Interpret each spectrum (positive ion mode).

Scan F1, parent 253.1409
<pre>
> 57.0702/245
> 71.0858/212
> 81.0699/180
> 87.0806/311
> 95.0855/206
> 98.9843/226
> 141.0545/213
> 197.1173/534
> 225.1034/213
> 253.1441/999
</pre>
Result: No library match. No confident formula. Small ions: 95.0855 C7H11+, 87.0806 C5H11O+, 81.0699 C6H9+, 71.0858 C5H11+, 57.0702 C4H9+. The spectrum may be mixed. Retention 1019 s. CE 32.

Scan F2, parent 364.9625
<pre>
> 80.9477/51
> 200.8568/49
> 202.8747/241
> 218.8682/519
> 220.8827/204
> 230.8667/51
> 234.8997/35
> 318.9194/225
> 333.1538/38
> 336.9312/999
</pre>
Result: Reads as inorganic or metal-containing ion. (p = 0.80) The spectrum may be mixed. Retention 1020 s. CE 32.

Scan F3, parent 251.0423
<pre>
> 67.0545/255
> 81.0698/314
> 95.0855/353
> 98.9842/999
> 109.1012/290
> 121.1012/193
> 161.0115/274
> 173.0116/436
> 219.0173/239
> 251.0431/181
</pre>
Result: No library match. No confident formula. Small ions: 67.0545 C5H7+. The spectrum may be mixed. Retention 1020 s. CE 32.

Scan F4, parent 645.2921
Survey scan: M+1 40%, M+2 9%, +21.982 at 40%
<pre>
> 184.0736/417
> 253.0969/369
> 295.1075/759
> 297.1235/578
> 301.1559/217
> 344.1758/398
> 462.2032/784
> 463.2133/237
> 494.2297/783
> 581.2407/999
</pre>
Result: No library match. Formula candidates: C35H41N4O8+ (96% of fragment height). Retention 1020 s. CE 32.

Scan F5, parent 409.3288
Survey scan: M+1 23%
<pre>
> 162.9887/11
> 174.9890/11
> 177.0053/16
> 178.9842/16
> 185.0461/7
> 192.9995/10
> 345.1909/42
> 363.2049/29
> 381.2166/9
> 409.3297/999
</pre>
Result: Composition C23H46NaO4+; not identified further. This ion alone may not settle the call. Retention 1020 s. CE 32.

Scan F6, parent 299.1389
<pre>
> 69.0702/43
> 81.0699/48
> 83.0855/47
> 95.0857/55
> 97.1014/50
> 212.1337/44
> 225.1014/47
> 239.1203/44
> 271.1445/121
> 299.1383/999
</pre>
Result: Ion C17H19N2O3+, likely [M+H]+ of C17H18N2O3; structure open. A better scan would help confirm this. (p = 0.75) The spectrum may be mixed. Retention 1021 s. CE 32.
Annotated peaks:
- 299.1383 precursor
- 271.1445 C16H19N2O2+
- 97.1014 C7H13+
- 95.0857 C7H11+
- 83.0855 C6H11+
- 81.0699 C6H9+
- 69.0702 C5H9+

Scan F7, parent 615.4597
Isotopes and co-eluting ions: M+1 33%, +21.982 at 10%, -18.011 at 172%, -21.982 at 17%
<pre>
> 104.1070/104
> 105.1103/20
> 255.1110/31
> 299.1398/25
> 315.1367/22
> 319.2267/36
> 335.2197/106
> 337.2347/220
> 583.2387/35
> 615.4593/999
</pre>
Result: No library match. No confident formula. Small ions: 104.1070 C5H14NO+. Commonly read as 104.1070 (choline), though other structures fit. Retention 1021 s. CE 32.

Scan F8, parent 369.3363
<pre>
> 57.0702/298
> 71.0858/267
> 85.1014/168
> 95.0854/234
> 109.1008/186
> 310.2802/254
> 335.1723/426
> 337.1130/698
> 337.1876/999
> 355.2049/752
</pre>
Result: Ion formula probably C23H45O3+. Much of the strong signal is not assigned to this ion. The spectrum may be mixed. Retention 1021 s. CE 32.

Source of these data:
Source: Homo sapiens
Acquired on: Thermo Q Exactive HF-X Orbitrap
Run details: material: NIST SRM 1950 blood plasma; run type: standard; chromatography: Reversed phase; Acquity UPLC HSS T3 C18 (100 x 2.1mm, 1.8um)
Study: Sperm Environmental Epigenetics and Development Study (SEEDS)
